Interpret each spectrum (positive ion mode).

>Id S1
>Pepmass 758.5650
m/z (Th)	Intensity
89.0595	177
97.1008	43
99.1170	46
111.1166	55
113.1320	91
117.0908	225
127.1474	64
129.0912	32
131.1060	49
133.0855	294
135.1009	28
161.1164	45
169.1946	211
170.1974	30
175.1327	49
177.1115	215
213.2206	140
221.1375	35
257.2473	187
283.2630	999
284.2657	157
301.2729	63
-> Tentative composition C38H80NO13+. Confidence 0.54. It comes off at 25.9 min.
Structure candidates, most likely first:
CCCCCCCCCCCCCCCC(=O)OCCOCCOCCOCCOCCOCCOCCOCCOCCOCCOCCO as [M+NH4]+ 10%
CCCCCCCCCCCCOCCOCCOCCOCCOCCOCCOCCOCCOCCOCCOCCOCCOCCN as [M+H]+ 3%
not listed 87%

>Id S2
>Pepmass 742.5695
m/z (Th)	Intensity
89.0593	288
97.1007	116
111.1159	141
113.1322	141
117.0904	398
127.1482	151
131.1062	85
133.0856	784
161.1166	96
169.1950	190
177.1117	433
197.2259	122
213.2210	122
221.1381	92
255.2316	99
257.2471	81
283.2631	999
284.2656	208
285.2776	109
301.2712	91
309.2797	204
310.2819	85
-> Tentative composition C38H80NO12+. Confidence 0.58. It comes off at 26.0 min.

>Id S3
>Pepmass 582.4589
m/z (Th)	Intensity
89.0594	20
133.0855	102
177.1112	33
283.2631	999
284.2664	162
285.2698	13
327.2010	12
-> [M+NH4]+ of C30H60O9; probably CCCCCCCCCCCCCCCC(=O)OCCOCCOCCOCCOCCOCCOCCO or a near isomer. Likely class: Fatty Acyls. Confidence 0.75. It comes off at 26.0 min.
Structure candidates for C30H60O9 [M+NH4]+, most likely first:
CCCCCCCCCCCCCCCC(=O)OCCOCCOCCOCCOCCOCCOCCO 75%
not listed 25%

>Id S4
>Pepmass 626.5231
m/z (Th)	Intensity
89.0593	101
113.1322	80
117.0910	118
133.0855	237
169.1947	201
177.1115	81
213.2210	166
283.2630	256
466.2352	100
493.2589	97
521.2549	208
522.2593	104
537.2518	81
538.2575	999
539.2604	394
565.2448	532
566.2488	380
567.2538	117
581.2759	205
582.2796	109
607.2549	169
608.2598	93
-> Tentative composition C33H72NO9+. This spectrum alone may not be enough to confirm it. It comes off at 26.2 min.

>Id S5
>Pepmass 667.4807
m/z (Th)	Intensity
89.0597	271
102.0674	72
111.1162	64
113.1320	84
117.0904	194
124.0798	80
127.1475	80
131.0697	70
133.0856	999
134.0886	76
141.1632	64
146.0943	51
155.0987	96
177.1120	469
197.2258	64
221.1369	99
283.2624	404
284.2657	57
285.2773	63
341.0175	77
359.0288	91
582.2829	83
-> Tentative composition C38H67O9+. Confidence 0.55. It comes off at 26.2 min.

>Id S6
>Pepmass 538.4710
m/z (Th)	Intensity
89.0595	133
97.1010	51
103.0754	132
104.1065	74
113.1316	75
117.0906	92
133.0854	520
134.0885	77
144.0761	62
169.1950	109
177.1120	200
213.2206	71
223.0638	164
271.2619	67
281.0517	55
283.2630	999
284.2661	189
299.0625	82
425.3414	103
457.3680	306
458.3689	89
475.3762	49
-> Small ions: 169.1950 C12H25+, 144.0761 C5H10N3O2+, 113.1316 C8H17+, 104.1065 C5H14NO+, 103.0754 C5H11O2+, 97.1010 C7H13+, 89.0595 C4H9O2+. No formula scored well. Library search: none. It comes off at 26.2 min.

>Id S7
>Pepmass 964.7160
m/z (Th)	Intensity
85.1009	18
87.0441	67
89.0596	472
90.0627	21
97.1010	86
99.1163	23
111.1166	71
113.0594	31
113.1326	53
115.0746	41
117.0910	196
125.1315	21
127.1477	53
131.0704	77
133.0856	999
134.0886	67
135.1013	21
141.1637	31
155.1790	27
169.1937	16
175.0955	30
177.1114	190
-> Ion C48H102NO17+, likely [M+NH4]+ of C48H98O17; structure open. Confidence 0.79. It comes off at 26.2 min.
Structure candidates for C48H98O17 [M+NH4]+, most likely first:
CCCCCCCCCCCCCCCCOCCOCCOCCOCCOCCOCCOCCOCCOCCOCCOCCOCCOCCOCCOCCOCCO 47%
not listed 53%

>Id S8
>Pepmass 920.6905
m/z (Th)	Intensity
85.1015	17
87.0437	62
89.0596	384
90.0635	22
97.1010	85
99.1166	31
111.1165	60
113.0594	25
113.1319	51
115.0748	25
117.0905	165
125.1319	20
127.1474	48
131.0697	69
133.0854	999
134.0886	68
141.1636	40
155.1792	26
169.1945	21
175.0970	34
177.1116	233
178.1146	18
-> Tentatively CCCCCCCCCCCCCCCCOCCOCCOCCOCCOCCOCCOCCOCCOCCOCCOCCOCCOCCOCCOCCO or a related isomer (C46H94O16, [M+NH4]+). Likely class: Organooxygen compounds. Confidence 0.51. It comes off at 26.3 min.
Structure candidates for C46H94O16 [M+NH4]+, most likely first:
CCCCCCCCCCCCCCCCOCCOCCOCCOCCOCCOCCOCCOCCOCCOCCOCCOCCOCCOCCOCCO 37%
not listed 63%

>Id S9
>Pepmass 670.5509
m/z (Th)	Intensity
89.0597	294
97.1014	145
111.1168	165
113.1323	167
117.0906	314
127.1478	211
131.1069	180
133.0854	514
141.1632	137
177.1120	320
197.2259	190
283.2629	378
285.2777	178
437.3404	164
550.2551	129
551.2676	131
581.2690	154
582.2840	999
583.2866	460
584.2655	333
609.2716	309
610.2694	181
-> Small ions: 141.1632 C10H21+, 131.1069 C7H15O2+, 127.1478 C9H19+, 113.1323 C8H17+, 111.1168 C8H15+, 97.1014 C7H13+, 89.0597 C4H9O2+. Commonly read as 89.0597 (polyethylene glycol unit), though other structures fit. No formula scored well. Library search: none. It comes off at 26.3 min.

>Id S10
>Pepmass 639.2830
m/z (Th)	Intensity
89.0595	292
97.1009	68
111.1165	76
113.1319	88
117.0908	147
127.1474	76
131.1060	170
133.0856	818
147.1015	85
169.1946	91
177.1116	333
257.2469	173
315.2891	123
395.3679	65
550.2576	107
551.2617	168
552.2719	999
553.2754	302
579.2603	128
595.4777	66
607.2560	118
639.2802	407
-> Mass differences fit C2H4O2 to 579.2603. Small ions: 169.1946 C12H25+, 147.1015 C7H15O3+, 127.1474 C9H19+, 113.1319 C8H17+, 111.1165 C8H15+, 97.1009 C7H13+, 89.0595 C4H9O2+. Commonly read as 89.0595 (polyethylene glycol unit), though other structures fit. Candidate ion formulas, none certain: C35H43O11+ (97% of fragment height). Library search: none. It comes off at 26.4 min.

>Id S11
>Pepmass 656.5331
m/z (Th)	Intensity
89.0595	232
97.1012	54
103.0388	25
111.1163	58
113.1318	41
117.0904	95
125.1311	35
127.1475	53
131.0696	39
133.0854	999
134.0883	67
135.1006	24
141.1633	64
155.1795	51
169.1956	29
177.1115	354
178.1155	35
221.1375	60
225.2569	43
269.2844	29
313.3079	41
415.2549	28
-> Tentatively CCCCCCCCCCCCCCCCOCCOCCOCCOCCOCCOCCOCCOCCOCCO or a related isomer (C34H70O10, [M+NH4]+). Likely class: Organooxygen compounds. Confidence 0.59. It comes off at 26.5 min.
Structure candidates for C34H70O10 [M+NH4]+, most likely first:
CCCCCCCCCCCCCCCCOCCOCCOCCOCCOCCOCCOCCOCCOCCO 59%
not listed 41%

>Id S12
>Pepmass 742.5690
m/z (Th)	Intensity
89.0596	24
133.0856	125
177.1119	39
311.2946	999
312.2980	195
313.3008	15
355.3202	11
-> Tentatively CCCCCCCCCCCCCCCCCC(=O)OCCOCCOCCOCCOCCOCCOCCOCCOCCOCCO or a related isomer (C38H76O12, [M+NH4]+). Likely class: Fatty Acyls. Confidence 0.69. It comes off at 26.5 min.
Structure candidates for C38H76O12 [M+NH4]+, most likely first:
CCCCCCCCCCCCCCCCCC(=O)OCCOCCOCCOCCOCCOCCOCCOCCOCCOCCO 69%
not listed 31%

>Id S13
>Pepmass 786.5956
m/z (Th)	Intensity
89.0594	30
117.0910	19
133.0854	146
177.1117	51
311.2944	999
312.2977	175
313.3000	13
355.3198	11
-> Tentatively CCCCCCCCCCCCCCCCCC(=O)OCCOCCOCCOCCOCCOCCOCCOCCOCCOCCOCCO or a related isomer (C40H80O13, [M+NH4]+). Likely class: Fatty Acyls. Confidence 0.68. It comes off at 26.5 min.
Structure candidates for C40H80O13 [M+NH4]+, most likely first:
CCCCCCCCCCCCCCCCCC(=O)OCCOCCOCCOCCOCCOCCOCCOCCOCCOCCOCCO 68%
not listed 32%

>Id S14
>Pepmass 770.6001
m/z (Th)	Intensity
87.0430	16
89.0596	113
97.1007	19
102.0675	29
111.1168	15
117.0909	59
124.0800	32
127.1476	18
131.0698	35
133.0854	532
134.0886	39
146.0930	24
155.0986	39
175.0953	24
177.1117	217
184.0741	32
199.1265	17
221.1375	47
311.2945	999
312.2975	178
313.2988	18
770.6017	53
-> Tentatively CCCCCCCCCCCCCCCCCC(=O)OCCOCCOCCOCCOCCOCCOCCOCCOCCOCCOCC or a related isomer (C40H80O12, [M+NH4]+). Confidence 0.57. It comes off at 26.6 min.
Structure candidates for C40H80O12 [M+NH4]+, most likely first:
CCCCCCCCCCCCCCCCCC(=O)OCCOCCOCCOCCOCCOCCOCCOCCOCCOCCOCC 57%
not listed 43%

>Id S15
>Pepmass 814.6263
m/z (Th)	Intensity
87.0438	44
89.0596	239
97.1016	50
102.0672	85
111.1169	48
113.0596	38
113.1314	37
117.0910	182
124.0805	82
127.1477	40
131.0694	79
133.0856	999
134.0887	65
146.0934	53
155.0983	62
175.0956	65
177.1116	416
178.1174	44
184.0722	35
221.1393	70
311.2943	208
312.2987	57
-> Small ions: 117.0910 C6H13O2+, 89.0596 C4H9O2+. Commonly read as 89.0596 (polyethylene glycol unit), though other structures fit. No formula scored well. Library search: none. It comes off at 26.6 min.

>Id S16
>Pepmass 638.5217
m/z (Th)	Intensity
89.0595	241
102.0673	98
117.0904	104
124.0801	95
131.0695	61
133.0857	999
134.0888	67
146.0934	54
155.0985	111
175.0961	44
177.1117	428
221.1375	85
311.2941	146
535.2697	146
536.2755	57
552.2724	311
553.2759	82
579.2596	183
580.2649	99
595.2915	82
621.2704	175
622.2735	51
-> Tentative composition C34H72NO9+. Confidence 0.55. It comes off at 26.7 min.

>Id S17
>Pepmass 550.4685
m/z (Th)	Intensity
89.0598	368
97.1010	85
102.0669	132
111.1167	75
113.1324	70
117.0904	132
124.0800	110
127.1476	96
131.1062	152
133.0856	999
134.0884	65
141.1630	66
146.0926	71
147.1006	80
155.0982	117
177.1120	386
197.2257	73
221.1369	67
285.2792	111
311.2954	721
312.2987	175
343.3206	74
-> Small ions: 141.1630 C10H21+, 127.1476 C9H19+, 113.1324 C8H17+, 111.1167 C8H15+, 97.1010 C7H13+, 89.0598 C4H9O2+. Commonly read as 89.0598 (polyethylene glycol unit), though other structures fit. Candidate ion formulas, none certain: C30H64NO7+ (76% of fragment height). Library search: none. It comes off at 26.7 min.

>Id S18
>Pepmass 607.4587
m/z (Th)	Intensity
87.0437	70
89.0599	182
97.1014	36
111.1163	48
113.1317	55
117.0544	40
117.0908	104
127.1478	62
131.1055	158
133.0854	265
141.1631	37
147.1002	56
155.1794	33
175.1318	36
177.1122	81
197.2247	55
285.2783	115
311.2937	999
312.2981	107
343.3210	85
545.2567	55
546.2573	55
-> Tentative composition C36H63O7+. Confidence 0.58. It comes off at 26.8 min.

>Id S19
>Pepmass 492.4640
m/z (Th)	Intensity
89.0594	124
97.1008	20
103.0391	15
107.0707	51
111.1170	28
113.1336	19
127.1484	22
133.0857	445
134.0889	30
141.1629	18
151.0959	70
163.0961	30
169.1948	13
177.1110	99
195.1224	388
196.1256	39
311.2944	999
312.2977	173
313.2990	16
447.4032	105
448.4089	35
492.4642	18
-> Mass differences fit C2H7N to 447.4032. Tentative composition C28H62NO5+. Much of the strong signal is not assigned to this ion. It comes off at 27.2 min.

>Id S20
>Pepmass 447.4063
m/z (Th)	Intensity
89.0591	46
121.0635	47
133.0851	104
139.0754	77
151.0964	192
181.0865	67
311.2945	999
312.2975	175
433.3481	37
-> Tentative composition C26H55O5+. Much of the strong signal is not assigned to this ion. It comes off at 27.2 min.

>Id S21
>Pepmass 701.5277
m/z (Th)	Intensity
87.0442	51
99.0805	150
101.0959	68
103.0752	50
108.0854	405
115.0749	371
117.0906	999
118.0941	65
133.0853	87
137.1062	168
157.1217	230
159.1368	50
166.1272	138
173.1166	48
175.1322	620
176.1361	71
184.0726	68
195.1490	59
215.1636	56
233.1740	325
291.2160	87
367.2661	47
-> Small ions: 137.1062 C8H13N2+, 99.0805 C6H11O+, 87.0442 C4H7O2+. No formula scored well. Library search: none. It comes off at 27.3 min.

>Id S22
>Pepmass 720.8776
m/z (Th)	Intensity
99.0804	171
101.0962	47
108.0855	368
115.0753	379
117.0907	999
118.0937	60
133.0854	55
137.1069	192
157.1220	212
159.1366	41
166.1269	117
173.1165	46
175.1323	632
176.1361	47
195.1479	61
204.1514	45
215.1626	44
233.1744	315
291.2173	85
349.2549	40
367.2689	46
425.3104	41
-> Small ions: 137.1069 C8H13N2+, 115.0753 C6H11O2+. No formula scored well. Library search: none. It comes off at 27.4 min.

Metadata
Source given for the study: freshwater phytoplankton environmental sample
Mass spectrometer: impact
Preparation in this study: Freeze-dried plankton biomass (~20 mg) ground and extracted 3x with 75% MeOH, evaporated, dissolved in DMSO (4 mg/mL). UHPLC C18 Kinetex column, water/acetonitrile with 0.1% formic acid, Bruker Impact HD ESI-QTOF MS/MS.
This injection: material: plankton net biomass from pond surface water; setting: eutrophic fishpond; method: C18 reversed-phase, ESI positive, Bruker Impact HD QTOF; extract: 75% methanol in water
Study: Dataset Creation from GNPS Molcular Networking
